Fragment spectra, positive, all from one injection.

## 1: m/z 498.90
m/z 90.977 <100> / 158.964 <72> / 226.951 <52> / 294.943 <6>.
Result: Reads as salt cluster ion (C7H3O10F6Na6+). Confidence 0.96. Eluted at 457 s.

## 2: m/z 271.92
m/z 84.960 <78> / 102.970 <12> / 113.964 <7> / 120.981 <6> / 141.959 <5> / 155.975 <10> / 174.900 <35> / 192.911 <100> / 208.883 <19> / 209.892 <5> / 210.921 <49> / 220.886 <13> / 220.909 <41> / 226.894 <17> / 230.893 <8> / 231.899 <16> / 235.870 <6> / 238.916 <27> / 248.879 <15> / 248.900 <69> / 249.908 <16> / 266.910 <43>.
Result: Likely inorganic or metal-containing ion. Confidence 0.80. Eluted at 464 s.

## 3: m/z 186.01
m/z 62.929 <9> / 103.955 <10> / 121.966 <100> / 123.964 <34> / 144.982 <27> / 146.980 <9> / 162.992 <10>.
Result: Likely inorganic or metal-containing ion. Confidence 0.80. Eluted at 451 s.

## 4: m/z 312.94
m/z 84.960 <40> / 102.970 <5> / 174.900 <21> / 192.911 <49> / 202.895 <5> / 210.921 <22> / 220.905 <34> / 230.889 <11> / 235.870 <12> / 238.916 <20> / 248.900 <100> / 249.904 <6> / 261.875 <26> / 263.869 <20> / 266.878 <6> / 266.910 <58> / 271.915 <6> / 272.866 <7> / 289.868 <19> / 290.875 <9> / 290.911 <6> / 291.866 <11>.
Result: Likely inorganic or metal-containing ion. Confidence 0.80. Eluted at 467 s.

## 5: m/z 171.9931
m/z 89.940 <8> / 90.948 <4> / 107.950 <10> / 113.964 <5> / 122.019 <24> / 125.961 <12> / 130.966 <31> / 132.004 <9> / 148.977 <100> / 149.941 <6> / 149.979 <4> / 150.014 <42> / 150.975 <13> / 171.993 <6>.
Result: Likely inorganic or metal-containing ion. Confidence 0.80. Eluted at 469 s.

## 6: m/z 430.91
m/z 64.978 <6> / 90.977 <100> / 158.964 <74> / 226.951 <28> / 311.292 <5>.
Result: Likely inorganic or metal-containing ion. Confidence 0.80. Eluted at 457 s.

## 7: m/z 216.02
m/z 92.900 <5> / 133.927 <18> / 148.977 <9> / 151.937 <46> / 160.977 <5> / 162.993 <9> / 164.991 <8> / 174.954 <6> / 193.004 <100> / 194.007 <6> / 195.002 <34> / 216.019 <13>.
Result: Likely inorganic or metal-containing ion. A better scan would help confirm this. Confidence 0.76. Eluted at 462 s.

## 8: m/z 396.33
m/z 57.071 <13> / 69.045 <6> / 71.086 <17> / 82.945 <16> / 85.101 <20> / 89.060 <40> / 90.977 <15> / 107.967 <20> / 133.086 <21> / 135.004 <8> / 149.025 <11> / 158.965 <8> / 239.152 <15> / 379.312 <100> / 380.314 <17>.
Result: No confident match or formula. Eluted at 459 s.

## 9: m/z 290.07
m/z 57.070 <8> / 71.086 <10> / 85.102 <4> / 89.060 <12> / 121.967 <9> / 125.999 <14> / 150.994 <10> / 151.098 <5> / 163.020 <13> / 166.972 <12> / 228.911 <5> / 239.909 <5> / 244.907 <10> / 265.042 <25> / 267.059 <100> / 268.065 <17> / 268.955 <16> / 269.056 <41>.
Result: Unassigned. Eluted at 457 s.

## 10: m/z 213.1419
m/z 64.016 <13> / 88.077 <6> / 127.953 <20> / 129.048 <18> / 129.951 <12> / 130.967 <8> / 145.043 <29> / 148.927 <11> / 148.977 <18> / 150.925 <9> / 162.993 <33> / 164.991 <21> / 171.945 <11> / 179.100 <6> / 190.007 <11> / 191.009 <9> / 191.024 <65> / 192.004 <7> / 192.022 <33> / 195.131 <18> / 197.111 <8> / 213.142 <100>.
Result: Unassigned. Eluted at 454 s.

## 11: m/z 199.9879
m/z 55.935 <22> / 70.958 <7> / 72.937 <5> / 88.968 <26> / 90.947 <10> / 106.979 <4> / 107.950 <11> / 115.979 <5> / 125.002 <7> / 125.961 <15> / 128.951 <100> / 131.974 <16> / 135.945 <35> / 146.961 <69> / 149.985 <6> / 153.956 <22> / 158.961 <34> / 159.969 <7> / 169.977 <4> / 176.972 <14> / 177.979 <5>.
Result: Likely inorganic or metal-containing ion. Confidence 0.80. Eluted at 467 s.

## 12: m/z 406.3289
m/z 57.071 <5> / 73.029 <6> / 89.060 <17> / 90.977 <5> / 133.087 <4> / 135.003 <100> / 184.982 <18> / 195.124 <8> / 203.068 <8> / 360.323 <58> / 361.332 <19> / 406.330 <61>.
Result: Not annotated. Eluted at 450 s.

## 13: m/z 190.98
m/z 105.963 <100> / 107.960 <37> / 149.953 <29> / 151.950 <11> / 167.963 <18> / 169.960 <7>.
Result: Likely inorganic or metal-containing ion. Confidence 0.80. Eluted at 465 s.

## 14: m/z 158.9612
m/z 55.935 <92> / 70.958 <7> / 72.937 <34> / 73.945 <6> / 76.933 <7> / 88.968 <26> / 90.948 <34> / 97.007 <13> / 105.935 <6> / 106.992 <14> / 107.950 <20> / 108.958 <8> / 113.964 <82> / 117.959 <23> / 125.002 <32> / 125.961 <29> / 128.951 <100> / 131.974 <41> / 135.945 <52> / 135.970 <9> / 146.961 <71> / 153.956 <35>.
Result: Likely inorganic or metal-containing ion. Confidence 0.80. Eluted at 467 s.

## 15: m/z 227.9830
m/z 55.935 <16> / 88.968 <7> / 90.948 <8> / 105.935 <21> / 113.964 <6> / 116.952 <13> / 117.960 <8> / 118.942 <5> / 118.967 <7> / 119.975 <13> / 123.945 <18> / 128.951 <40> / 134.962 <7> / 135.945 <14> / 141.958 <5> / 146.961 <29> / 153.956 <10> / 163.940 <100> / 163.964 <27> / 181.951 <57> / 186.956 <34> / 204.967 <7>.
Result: Likely inorganic or metal-containing ion. Confidence 0.80. Eluted at 467 s.

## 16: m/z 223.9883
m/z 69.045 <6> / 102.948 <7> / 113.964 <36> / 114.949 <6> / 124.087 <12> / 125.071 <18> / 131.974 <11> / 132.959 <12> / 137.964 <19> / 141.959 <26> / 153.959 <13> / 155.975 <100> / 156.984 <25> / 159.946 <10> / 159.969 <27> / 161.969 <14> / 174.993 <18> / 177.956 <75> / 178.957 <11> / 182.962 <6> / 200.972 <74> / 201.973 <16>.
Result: Likely inorganic or metal-containing ion. Confidence 0.80. Eluted at 459 s.

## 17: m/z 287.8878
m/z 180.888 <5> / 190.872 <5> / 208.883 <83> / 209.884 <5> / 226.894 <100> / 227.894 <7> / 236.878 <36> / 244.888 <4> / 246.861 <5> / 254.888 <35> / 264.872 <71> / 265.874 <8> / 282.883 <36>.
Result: Likely inorganic or metal-containing ion. Confidence 0.80. Eluted at 464 s.

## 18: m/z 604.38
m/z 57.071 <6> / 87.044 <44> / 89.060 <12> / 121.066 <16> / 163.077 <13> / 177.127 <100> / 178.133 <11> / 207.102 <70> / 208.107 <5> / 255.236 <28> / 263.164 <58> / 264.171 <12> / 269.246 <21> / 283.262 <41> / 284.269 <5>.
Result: Unknown. Eluted at 449 s.

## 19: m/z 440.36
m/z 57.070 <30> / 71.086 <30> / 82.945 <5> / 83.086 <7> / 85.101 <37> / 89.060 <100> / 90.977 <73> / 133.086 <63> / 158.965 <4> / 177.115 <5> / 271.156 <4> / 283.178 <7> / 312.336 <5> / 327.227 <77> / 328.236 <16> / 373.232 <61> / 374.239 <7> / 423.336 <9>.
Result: Unknown. Eluted at 453 s.

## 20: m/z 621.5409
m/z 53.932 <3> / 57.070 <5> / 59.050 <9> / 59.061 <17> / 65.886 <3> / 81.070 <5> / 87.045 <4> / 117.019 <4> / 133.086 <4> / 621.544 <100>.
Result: Not annotated. Eluted at 454 s.

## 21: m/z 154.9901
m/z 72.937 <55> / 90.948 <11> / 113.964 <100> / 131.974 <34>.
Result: Likely inorganic or metal-containing ion. Confidence 0.80. Eluted at 462 s.

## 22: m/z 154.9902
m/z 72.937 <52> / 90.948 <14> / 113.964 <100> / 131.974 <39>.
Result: Likely inorganic or metal-containing ion. Confidence 0.80. Eluted at 472 s.

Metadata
Mass spectrometer: Q Exactive
Preparation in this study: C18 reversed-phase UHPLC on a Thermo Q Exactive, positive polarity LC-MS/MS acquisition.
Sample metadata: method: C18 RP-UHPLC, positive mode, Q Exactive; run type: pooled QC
Dataset: ONR HumanStudy
